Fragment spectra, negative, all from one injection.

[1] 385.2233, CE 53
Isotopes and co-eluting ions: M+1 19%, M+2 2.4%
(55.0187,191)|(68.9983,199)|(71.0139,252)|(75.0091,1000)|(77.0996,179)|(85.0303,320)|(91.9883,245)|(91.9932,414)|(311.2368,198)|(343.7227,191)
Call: Best ion formula, uncertain: C20H33O7-. This scan alone may not settle the call. (p = 0.69). Retention 1.6 min.
Assigned peaks: 55.0187: C3H3O- | 68.9983: C3HO2- | 71.0139: C3H3O2- | 75.0091: C2H3O3- | 85.0303: C4H5O2-

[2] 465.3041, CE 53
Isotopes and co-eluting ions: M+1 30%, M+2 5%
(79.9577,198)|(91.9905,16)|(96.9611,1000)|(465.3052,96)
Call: [M-H]- of C27H46O4S; probably cholesterol sulfate, CC(C)CCCC(C)C1CCC2C3CC=C4CC(OS(=O)(=O)O)CCC4(C)C3CCC12C or a near isomer. Likely class: Steroids and steroid derivatives. (p = 0.74). Retention 0.8 min.
Assigned peaks: 96.9611: HO4S- | 465.3052: C27H45O4S- precursor
Chance of each structure for C27H46O4S [M-H]-: cholesterol sulfate, CC(C)CCCC(C)C1CCC2C3CC=C4CC(OS(=O)(=O)O)CCC4(C)C3CCC12C 0.47 | 5a-cholest-7-en-3b-ol sulfate, CC(C)CCCC(C)C1CCC2C3=CCC4CC(OS(=O)(=O)O)CCC4(C)C3CCC21C 0.14 | not listed 0.39

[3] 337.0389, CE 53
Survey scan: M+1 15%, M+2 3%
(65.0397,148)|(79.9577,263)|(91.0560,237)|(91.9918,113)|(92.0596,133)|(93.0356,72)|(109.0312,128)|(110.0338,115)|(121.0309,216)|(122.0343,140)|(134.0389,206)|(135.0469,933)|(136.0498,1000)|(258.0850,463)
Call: Ion formula C15H13O7S-; adduct and structure open. This scan alone may not settle the call. Much of the strong signal is not assigned to this ion. Retention 1.7 min.

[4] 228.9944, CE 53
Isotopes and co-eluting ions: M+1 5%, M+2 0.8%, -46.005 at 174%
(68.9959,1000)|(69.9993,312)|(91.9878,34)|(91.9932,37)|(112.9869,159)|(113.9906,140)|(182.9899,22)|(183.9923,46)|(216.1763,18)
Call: Ion formula C4H3F6O4-; adduct and structure open. Likely class: Organooxygen compounds. This scan alone may not settle the call. (p = 0.97). Retention 1.3 min.
Assigned peaks: 68.9959: CF3-

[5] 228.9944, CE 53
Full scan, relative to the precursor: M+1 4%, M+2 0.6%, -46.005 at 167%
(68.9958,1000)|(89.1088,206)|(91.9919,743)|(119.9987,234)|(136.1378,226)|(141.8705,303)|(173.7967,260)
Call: Ion formula C4H3F6O4-; adduct and structure open. Likely class: Organooxygen compounds. This scan alone may not settle the call. (p = 0.97). Retention 0.4 min.
Assigned peaks: 68.9958: CF3-

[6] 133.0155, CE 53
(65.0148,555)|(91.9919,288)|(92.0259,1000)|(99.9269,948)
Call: Best ion formula, uncertain: C5HN4O-. This scan alone may not settle the call. Much of the strong signal is not assigned to this ion. The spectrum may be mixed. Retention 0.6 min.

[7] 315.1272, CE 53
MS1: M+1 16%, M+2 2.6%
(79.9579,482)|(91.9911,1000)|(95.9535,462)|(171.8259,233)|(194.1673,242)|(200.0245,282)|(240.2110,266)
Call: Ion C15H23O5S-, likely [M-H]- of C15H24O5S; structure open. This scan alone may not settle the call. (p = 0.92). Retention 0.8 min.

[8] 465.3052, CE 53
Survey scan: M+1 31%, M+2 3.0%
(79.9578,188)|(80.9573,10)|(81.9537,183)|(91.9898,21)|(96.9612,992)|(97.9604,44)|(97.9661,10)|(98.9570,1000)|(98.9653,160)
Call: Best ion formula, uncertain: C27H45O4S-. Much of the strong signal is not assigned to this ion. Retention 0.9 min.

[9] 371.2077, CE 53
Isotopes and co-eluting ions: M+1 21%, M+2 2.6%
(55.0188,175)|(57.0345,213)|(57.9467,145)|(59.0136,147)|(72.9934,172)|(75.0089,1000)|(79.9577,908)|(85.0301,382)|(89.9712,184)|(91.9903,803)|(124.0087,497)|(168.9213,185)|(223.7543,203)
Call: Best ion formula, uncertain: C19H31O7-. This scan alone may not settle the call. (p = 0.69). Retention 1.6 min.
Assigned peaks: 55.0188: C3H3O- | 57.0345: C3H5O- | 59.0136: C2H3O2- | 72.9934: C2HO3- | 75.0089: C2H3O3- | 85.0301: C4H5O2-

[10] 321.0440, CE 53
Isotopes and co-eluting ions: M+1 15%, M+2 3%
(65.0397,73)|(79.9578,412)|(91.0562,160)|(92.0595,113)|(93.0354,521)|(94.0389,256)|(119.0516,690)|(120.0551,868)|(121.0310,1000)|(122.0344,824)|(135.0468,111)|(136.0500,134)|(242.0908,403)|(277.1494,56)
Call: Ion C15H13O6S-, likely [M-H]- of C15H14O6S; structure open. Retention 1.6 min.

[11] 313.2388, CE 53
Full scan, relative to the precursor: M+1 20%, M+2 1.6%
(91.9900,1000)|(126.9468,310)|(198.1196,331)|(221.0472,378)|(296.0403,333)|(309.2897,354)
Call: Best ion formula, uncertain: C18H33O4-. This scan alone may not settle the call. Much of the strong signal is not assigned to this ion. Retention 1.0 min.

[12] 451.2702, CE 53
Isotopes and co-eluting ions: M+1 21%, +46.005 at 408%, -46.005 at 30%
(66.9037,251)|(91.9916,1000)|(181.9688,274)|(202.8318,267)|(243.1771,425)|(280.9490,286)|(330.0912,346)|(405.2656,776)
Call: Best ion formula, uncertain: C25H39O7-. Retention 1.1 min.

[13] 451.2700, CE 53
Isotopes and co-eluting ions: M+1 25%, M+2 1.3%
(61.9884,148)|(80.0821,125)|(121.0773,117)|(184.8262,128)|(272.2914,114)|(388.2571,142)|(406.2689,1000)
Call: Best ion formula, uncertain: C25H39O7-. Retention 1.3 min.

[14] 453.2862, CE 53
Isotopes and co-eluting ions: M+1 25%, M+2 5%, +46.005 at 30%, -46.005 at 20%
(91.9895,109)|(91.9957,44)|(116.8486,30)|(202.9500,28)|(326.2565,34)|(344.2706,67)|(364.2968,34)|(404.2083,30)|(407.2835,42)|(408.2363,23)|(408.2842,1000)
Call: Best ion formula, uncertain: C25H41O7-. Retention 1.0 min.

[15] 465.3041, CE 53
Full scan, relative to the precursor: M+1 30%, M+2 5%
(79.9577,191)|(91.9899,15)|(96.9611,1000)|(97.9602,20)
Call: [M-H]- of C27H46O4S; probably cholesterol sulfate, CC(C)CCCC(C)C1CCC2C3CC=C4CC(OS(=O)(=O)O)CCC4(C)C3CCC12C or a near isomer. Likely class: Steroids and steroid derivatives. This scan alone may not settle the call. (p = 0.79). Retention 0.8 min.
Assigned peaks: 96.9611: HO4S-
Chance of each structure for C27H46O4S [M-H]-: cholesterol sulfate, CC(C)CCCC(C)C1CCC2C3CC=C4CC(OS(=O)(=O)O)CCC4(C)C3CCC12C 0.46 | not listed 0.54

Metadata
Mass spectrometer: Thermo Q Exactive Orbitrap
Run type: pooled QC
Sample: sample source: Quality Control; treatment group: Quality Control; material: Duodenum
Title: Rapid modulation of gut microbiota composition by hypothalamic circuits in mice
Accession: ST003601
